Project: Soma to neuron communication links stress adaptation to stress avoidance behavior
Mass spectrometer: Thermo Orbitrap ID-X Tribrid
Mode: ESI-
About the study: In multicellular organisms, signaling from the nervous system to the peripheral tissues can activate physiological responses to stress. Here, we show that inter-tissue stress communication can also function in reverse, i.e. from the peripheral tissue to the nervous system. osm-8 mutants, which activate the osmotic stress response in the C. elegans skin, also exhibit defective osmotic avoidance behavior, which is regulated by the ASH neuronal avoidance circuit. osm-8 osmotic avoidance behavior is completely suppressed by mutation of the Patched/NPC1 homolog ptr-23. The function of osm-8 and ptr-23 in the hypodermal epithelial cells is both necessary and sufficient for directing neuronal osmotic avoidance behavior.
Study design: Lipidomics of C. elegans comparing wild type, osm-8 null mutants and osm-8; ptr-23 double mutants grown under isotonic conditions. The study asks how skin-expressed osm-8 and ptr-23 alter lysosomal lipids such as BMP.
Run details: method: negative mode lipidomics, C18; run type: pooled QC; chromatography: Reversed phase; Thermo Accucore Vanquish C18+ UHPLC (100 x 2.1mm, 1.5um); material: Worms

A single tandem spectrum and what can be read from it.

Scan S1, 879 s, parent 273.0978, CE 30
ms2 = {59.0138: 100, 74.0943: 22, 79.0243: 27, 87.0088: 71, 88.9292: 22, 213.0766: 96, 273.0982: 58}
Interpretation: Best ion formula, uncertain: C12H17O7-. The spectrum may be mixed.
Peak formulas, by exact mass: 59.0138: C2H3O2-; 87.0088: C3H3O3- (loss of C9H14O4); 213.0766: C10H13O5- (loss of C2H4O2); 273.0982: C12H17O7- (precursor)
